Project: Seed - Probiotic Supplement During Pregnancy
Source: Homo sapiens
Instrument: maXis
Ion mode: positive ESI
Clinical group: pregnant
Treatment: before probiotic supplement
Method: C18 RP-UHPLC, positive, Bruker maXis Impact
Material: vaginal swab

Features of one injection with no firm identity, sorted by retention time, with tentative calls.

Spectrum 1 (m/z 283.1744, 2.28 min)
89.059 Th / 100 C4H9O2+ loss of C8H18O5; 133.085 Th / 25 C6H13O3+ loss of C6H14O4; 114.065 Th / 11; 177.110 Th / 4; 134.090 Th / 3; 87.041 Th / 3
Which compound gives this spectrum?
[M+H]+ of C12H26O7, probably Hexaethylene glycol, OCCOCCOCCOCCOCCOCCO. Likely class: Organooxygen compounds. Estimated probability 0.82.
Ranked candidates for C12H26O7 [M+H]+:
Hexaethylene glycol, OCCOCCOCCOCCOCCOCCO: 0.82
none of these: 0.18

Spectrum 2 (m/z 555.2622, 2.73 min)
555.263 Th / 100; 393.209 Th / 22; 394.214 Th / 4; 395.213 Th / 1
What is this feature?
Ion C22H44NaO14+, likely [M+Na]+ of C22H44O14; structure open. This scan alone may not settle the call. Estimated probability 0.73.
Ranked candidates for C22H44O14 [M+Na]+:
OCCOCCOCCOCCOCCOCCOCCOCCOC1OC(CO)C(O)C(O)C1O (in silico): 0.13
none of these: 0.87

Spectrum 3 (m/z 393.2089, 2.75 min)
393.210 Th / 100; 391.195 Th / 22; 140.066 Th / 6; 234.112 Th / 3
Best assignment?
Tentative composition C16H34NaO9+. This ion alone may not settle the call.

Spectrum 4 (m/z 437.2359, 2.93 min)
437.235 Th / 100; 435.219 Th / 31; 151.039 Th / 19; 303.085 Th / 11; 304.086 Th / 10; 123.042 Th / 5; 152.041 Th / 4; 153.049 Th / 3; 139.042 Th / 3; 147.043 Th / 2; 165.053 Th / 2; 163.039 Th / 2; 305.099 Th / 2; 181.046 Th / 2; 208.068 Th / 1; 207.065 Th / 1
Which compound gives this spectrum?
Tentative composition C18H38NaO10+. This ion alone may not settle the call.

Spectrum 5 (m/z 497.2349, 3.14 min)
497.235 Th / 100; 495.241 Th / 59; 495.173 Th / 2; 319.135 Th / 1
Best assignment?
Ion formula C20H42KO11+; adduct and structure open. This ion alone may not settle the call.

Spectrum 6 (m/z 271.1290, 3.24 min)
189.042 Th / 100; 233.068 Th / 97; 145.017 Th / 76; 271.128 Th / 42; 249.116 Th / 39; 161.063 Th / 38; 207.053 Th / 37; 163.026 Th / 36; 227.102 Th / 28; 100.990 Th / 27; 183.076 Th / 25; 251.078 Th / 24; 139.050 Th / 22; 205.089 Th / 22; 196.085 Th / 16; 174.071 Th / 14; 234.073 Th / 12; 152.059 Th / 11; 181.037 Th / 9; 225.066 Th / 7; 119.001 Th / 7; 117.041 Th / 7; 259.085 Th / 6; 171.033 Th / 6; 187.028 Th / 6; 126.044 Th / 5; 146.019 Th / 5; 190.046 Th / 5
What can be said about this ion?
Probably not a sample metabolite as such: calcium adduct ion, CaC9H24N2O3Na+. Estimated probability 0.55.

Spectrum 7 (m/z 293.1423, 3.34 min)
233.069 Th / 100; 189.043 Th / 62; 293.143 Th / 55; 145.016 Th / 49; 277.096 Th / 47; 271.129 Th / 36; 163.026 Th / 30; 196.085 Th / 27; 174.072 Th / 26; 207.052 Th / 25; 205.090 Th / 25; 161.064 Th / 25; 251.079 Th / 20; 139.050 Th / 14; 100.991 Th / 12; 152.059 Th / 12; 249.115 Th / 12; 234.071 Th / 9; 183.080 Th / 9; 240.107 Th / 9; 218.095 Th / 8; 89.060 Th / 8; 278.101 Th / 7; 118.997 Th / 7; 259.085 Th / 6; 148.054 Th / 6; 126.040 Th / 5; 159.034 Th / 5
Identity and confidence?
Probably not a sample metabolite as such: calcium adduct ion, CaC15H25O3+. Estimated probability 0.55.

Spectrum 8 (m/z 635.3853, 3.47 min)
133.085 Th / 100 C6H13O3+; 89.059 Th / 62 C4H9O2+; 177.111 Th / 34 C8H17O4+; 87.043 Th / 8 C4H7O2+; 131.070 Th / 8 C6H11O3+; 134.089 Th / 7; 221.136 Th / 5 C10H21O5+; 175.096 Th / 5 C8H15O4+; 178.115 Th / 4; 90.062 Th / 4; 117.090 Th / 2
What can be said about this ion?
[M+H]+ of C28H58O15, probably HO-PEG14-OH, OCCOCCOCCOCCOCCOCCOCCOCCOCCOCCOCCOCCOCCOCCO. Likely class: Organooxygen compounds. Estimated probability 0.82.
Ranked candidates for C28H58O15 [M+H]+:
HO-PEG14-OH, OCCOCCOCCOCCOCCOCCOCCOCCOCCOCCOCCOCCOCCOCCO: 0.82
none of these: 0.18
